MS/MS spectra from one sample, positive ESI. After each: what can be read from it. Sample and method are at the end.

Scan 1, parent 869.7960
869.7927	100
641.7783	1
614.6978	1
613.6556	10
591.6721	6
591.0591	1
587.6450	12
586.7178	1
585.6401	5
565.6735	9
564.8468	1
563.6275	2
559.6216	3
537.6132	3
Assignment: Ion formula probably C55H106NaO5+. This ion alone may not settle the call. Retention time: 1764 s.

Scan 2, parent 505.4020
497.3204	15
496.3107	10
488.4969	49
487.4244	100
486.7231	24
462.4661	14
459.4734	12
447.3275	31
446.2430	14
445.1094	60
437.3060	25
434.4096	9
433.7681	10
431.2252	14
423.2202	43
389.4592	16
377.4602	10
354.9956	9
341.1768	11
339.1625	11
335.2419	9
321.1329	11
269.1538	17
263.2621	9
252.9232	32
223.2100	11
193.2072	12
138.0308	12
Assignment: Ion formula probably C30H53N2O4+. This scan alone may not settle the call. Much of the strong signal is not assigned to this ion. Retention time: 1784 s.

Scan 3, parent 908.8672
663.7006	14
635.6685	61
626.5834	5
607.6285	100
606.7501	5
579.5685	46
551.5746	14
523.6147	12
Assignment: Ion formula probably C57H114NO6+. Retention time: 1778 s.

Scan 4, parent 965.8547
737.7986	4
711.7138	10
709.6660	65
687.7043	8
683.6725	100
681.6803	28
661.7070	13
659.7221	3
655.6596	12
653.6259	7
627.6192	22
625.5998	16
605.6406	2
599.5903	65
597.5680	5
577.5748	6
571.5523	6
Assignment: Ion formula probably C61H114NaO6+. This scan alone may not settle the call. Retention time: 1772 s.

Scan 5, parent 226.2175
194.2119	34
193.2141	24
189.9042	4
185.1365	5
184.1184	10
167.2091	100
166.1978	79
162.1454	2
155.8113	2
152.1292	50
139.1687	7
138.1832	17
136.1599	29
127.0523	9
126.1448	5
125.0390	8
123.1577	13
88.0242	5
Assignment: Ion formula probably C14H28NO+. This scan alone may not settle the call. Much of the strong signal is not assigned to this ion. Retention time: 1782 s.

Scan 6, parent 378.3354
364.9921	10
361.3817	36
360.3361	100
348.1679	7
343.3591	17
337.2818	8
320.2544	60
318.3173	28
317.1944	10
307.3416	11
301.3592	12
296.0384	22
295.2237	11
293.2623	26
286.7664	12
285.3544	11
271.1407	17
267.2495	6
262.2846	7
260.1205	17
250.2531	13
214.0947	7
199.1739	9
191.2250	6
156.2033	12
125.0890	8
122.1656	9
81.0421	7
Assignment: Ion formula probably C22H45NNaO2+. This ion alone may not settle the call. Much of the strong signal is not assigned to this ion. Retention time: 1787 s.

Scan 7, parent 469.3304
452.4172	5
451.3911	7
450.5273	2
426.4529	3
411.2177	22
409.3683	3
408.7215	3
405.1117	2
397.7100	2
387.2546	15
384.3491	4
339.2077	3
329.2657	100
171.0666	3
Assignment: Ion formula probably C28H46NaO4+. This scan alone may not settle the call. Retention time: 1785 s.

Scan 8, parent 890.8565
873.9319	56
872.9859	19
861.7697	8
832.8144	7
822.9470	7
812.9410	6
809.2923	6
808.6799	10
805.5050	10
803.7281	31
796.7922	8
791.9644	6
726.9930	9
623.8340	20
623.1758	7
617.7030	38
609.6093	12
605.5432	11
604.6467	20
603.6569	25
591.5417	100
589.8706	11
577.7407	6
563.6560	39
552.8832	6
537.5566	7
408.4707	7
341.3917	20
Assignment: Ion formula probably C57H112NO5+. This scan alone may not settle the call. Retention time: 1764 s.

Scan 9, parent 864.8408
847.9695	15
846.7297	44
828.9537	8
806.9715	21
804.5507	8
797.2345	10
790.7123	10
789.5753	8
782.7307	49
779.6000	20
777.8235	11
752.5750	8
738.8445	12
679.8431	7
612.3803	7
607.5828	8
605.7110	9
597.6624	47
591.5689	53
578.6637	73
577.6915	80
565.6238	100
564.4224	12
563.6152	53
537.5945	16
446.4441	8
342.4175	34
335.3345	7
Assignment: Ion formula probably C55H110NO5+. Retention time: 1765 s.

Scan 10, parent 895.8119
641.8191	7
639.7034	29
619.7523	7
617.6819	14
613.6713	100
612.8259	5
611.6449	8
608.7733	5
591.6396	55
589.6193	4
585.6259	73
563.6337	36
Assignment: Ion formula probably C57H108NaO5+. This ion alone may not settle the call. Retention time: 1763 s.

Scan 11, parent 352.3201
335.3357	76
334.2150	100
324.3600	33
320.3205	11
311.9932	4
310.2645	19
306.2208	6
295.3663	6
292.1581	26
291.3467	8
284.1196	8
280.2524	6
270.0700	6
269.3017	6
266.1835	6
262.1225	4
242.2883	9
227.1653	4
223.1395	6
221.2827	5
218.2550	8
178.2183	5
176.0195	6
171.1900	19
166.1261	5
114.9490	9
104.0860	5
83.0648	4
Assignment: Ion formula probably C20H43NNaO2+. This ion alone may not settle the call. Much of the strong signal is not assigned to this ion. Retention time: 1783 s.

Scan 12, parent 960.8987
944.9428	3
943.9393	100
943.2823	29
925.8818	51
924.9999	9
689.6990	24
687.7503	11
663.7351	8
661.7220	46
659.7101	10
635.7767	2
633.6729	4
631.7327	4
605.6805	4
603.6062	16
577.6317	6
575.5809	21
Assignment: Composition C61H118NO6+; not identified further. Retention time: 1779 s.

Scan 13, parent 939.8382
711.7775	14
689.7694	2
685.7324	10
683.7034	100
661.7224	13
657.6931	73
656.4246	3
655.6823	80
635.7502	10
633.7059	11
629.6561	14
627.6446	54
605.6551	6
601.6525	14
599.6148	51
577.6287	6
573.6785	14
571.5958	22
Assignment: Ion formula probably C61H111O6+. This scan alone may not settle the call. Retention time: 1775 s.

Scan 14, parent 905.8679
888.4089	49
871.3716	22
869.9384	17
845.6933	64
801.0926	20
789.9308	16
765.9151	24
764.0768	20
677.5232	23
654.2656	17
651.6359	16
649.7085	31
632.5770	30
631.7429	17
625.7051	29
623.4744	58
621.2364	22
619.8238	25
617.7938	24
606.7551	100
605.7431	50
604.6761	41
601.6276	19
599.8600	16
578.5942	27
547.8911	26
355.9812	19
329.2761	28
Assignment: Ion formula probably C57H113N2O5+. This ion alone may not settle the call. Retention time: 1767 s.

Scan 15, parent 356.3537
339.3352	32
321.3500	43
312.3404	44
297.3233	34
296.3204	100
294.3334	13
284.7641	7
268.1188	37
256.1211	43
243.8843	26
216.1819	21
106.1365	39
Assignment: Ion formula probably C22H46NO2+. Retention time: 1789 s.

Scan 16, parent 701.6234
701.6240	87	C47H82NaO2+ precursor
369.3534	26	C27H45+
333.2781	100	C20H38NaO2+
259.2444	2
257.2287	2
243.2118	4
229.1964	2
217.1968	2
215.1816	2
201.1656	2
175.1489	6	C13H19+
163.1492	2
161.1334	8	C12H17+
149.1328	5	C11H17+
147.1177	8	C11H15+
135.1175	8	C10H15+
123.1176	3
121.1020	2
111.1175	3
109.1016	6	C8H13+
97.1017	3
95.0860	6	C7H11+
Assignment: A weak lead: CE 20:1, C47H82O2, [M+Na]+. (p = 0.58). Retention time: 1782 s.

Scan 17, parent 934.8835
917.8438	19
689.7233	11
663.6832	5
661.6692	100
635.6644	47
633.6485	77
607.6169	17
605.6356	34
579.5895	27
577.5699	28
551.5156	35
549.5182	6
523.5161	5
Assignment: Composition C59H116NO6+; not identified further. This scan alone may not settle the call. Retention time: 1773 s.

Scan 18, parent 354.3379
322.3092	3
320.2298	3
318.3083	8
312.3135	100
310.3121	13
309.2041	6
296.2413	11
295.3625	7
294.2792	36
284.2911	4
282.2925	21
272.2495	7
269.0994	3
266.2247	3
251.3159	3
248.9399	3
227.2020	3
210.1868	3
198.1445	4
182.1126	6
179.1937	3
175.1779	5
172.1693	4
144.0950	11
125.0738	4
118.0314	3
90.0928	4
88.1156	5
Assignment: Ion formula probably C22H44NO2+. Much of the strong signal is not assigned to this ion. Retention time: 1777 s.

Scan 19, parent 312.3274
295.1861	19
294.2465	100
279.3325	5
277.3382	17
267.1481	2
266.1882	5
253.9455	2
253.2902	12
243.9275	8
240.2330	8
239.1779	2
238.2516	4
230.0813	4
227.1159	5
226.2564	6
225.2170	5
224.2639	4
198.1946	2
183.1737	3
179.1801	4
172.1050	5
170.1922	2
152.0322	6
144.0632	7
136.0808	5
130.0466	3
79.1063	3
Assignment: Ion formula probably C20H42NO+. Much of the strong signal is not assigned to this ion. Retention time: 1793 s.

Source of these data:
Source: Homo sapiens
MS platform: LTQ Orbitrap Velos
Preparation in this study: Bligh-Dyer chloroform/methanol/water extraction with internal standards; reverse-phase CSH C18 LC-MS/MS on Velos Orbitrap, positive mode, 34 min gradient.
Strain: HEK293T
Treatment: viral protein NSP6 plasmid
Material: cells
Time: 48 h
Project: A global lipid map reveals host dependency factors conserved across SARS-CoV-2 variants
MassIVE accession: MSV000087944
